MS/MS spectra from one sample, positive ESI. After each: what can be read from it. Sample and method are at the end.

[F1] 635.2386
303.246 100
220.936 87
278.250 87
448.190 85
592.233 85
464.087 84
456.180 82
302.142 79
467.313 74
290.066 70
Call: Losses from the precursor: HNCO to 592.233. RT 7.1 min.

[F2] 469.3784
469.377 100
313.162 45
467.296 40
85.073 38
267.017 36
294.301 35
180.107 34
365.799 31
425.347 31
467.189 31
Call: Not annotated. RT 7.9 min.

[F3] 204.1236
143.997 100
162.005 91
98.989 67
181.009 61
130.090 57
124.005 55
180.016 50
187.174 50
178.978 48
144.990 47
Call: Ion formula probably C9H18NO4+. The call may need more than this one scan. Some main peaks are unassigned, so the spectrum may be mixed. RT 4.0 min.

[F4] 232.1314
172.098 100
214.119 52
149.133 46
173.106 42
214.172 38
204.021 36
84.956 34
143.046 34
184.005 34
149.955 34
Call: Losses from the precursor: H2O to 214.119. RT 4.4 min.

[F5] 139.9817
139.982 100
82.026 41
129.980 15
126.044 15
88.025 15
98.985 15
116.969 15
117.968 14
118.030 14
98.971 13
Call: No confident match or formula. RT 2.1 min.

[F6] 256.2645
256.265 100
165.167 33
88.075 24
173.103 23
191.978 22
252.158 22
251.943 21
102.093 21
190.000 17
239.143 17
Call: No confident match or formula. RT 7.3 min.

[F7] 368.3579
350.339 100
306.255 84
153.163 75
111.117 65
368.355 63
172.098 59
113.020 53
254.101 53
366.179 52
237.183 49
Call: No confident match or formula. RT 7.5 min.

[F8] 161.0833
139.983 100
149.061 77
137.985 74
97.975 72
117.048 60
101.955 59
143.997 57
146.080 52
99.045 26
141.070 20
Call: No annotation. RT 4.4 min.

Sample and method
MS platform: maXis
Run type: blank
Method: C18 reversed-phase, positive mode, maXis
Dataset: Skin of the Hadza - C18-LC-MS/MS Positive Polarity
Tags: food, honey, plants, environment
